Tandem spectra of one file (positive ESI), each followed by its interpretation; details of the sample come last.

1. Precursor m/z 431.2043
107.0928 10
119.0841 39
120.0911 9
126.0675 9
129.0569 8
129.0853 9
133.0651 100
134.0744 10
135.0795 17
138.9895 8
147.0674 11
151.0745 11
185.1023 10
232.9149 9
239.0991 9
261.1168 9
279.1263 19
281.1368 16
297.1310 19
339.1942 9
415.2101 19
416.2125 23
Ion formula probably C22H32NaO7+. Estimated probability 0.57. RT = 5.3 min.
Peaks:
  m/z 133.0651 C9H9O+
  m/z 135.0795 C9H11O+
  m/z 151.0745 C9H11O2+
  m/z 281.1368 C13H22NaO5+
  m/z 297.1310 C13H22NaO6+

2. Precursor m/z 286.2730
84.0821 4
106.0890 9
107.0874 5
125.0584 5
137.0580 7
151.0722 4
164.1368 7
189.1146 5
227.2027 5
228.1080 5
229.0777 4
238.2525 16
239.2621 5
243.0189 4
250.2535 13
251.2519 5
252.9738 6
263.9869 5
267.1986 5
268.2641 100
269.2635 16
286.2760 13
Ion formula probably C17H36NO2+. This scan alone may not settle the call. Estimated probability 0.90. RT = 5.4 min.
Peaks:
  m/z 238.2525 C16H32N+ (loss of CH4O2)
  m/z 250.2535 C17H32N+ (loss of 2 H2O)
  m/z 268.2641 C17H34NO+ (loss of H2O)
  m/z 286.2760 C17H36NO2+ (precursor)

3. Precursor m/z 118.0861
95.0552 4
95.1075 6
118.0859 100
Ion formula probably C5H12NO2+. Possibly formed in the source. RT = 5.4 min

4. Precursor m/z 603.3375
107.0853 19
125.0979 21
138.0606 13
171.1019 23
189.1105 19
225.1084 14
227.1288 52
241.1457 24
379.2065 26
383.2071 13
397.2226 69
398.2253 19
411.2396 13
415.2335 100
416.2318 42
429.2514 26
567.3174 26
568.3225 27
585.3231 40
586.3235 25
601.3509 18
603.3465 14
Composition C30H51O12+; not identified further. This scan alone may not settle the call. RT = 5.4 min

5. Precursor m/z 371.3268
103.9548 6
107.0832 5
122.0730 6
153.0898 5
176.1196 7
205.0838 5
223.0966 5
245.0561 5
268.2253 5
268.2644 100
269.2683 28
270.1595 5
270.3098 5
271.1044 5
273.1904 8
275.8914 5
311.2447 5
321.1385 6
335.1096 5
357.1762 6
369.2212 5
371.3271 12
Ion formula probably C21H43N2O3+. Estimated probability 0.59. RT = 5.4 min.
Peaks:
  m/z 268.2644 C17H34NO+
  m/z 371.3271 C21H43N2O3+ (precursor)

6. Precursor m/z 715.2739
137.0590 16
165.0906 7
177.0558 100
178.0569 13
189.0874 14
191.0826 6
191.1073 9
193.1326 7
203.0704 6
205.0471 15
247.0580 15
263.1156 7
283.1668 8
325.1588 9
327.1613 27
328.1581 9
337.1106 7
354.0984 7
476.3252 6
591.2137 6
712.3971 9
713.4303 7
Composition C40H43O12+; not identified further. This scan alone may not settle the call. RT = 5.4 min

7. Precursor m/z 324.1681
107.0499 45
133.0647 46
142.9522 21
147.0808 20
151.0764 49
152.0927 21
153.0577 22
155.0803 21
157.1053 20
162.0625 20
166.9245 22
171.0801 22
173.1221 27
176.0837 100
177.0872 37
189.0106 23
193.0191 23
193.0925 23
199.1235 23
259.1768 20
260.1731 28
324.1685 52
Formula: undetermined. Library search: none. RT = 5.5 min

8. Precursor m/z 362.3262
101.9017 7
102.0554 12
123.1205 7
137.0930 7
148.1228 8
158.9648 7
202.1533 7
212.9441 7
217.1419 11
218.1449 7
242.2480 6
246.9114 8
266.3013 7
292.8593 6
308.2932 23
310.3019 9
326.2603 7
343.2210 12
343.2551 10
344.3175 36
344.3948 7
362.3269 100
Ion formula probably C20H44NO4+. RT = 5.6 min

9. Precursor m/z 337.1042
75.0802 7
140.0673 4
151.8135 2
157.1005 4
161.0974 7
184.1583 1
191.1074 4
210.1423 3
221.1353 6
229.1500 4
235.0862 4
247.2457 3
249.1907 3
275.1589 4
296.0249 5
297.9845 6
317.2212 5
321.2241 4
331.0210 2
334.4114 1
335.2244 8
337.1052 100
Ion formula probably C18H18NaO5+. Another ion of the same compound would help confirm this. RT = 5.6 min

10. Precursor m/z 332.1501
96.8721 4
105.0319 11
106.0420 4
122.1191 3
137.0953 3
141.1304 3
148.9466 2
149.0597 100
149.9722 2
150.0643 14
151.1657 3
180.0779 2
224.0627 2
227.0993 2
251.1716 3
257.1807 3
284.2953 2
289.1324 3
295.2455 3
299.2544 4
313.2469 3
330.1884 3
Composition C18H22NO5+; not identified further. This scan alone may not settle the call. Estimated probability 0.92. RT = 5.6 min.
Peaks:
  m/z 149.0597 C9H9O2+

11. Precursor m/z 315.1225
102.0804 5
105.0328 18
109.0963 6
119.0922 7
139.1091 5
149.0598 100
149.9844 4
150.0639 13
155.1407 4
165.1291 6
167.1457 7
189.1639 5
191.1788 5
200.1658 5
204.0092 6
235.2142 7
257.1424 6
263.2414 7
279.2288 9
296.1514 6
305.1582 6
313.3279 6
Ion C18H19O5+, likely [M+H]+ of C18H18O5; structure open. Estimated probability 0.80. RT = 5.6 min.
Possible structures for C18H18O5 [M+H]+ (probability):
  Diethylene glycol dibenzoate, O=C(OCCOCCOC(=O)c1ccccc1)c1ccccc1: 0.40
  something else: 0.60
Peaks:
  m/z 105.0328 C7H5O+
  m/z 149.0598 C9H9O2+

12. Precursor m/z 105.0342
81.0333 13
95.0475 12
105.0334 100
Ion formula probably C7H5O+. Possibly formed in the source. RT = 5.6 min

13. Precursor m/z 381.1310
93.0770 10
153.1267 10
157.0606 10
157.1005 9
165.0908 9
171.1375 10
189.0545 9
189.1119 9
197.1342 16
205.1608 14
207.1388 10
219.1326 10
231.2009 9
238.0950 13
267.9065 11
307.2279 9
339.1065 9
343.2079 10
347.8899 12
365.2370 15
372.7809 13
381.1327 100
Ion formula probably C20H22NaO6+. Another ion of the same compound would help confirm this. RT = 5.6 min

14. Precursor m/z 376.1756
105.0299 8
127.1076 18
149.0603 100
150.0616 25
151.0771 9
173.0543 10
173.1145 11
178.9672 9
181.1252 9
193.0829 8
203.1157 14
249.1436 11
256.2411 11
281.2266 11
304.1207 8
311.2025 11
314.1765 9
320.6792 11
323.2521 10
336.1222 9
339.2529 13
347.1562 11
Ion formula probably C20H26NO6+. Much of the strong signal is not assigned to this ion. RT = 5.6 min

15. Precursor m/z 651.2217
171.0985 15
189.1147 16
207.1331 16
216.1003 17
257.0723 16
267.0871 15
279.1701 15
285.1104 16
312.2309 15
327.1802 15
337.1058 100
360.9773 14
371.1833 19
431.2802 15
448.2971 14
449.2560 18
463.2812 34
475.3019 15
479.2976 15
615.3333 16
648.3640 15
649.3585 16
Ion formula probably C36H36NaO10+. Another ion of the same compound would help confirm this. RT = 5.6 min

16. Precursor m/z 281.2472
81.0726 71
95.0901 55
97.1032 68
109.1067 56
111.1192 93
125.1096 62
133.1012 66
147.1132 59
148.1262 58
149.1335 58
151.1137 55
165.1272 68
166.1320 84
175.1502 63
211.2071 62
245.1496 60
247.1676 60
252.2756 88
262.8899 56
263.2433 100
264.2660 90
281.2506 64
Ion formula probably C18H33O2+. This scan alone may not settle the call. Much of the strong signal is not assigned to this ion. RT = 5.7 min

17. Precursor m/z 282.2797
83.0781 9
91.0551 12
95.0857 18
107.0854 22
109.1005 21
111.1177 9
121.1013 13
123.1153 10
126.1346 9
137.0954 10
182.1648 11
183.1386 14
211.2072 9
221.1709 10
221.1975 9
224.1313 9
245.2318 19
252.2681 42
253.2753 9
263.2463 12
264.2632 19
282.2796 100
Composition C18H36NO+; not identified further. RT = 5.7 min

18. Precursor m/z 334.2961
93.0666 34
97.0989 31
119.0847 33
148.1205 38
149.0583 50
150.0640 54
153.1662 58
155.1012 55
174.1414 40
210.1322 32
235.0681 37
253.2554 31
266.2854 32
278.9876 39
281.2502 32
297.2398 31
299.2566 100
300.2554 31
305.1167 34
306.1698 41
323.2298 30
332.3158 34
Ion formula probably C18H40NO4+. Much of the strong signal is not assigned to this ion. RT = 5.7 min

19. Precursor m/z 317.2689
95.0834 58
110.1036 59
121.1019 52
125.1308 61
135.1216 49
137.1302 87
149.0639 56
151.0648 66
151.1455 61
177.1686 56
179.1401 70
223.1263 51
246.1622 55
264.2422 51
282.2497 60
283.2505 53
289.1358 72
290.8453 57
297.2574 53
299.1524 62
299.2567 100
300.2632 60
Composition C18H37O4+; not identified further. Much of the strong signal is not assigned to this ion. RT = 5.8 min

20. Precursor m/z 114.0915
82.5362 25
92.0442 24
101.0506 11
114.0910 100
Composition C6H12NO+; not identified further. This scan alone may not settle the call. RT = 5.8 min

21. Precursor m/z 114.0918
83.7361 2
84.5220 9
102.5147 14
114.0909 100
Ion formula probably C6H12NO+. This scan alone may not settle the call. RT = 5.8 min

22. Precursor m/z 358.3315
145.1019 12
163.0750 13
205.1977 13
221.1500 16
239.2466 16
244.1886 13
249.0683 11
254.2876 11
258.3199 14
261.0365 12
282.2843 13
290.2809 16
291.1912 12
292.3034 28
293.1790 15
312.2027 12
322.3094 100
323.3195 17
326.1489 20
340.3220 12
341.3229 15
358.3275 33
Ion formula probably C21H44NO3+. Much of the strong signal is not assigned to this ion. RT = 5.9 min

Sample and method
Species: Homo sapiens
MS platform: maXis
Material: skin swab
Method: C18 reverse phase, ESI positive, maXis
Clinical group: healthy
Extract: ethanol-water (1:1)
Project: Metabolites of psoriasis vs healthy skin Pilot study
Repository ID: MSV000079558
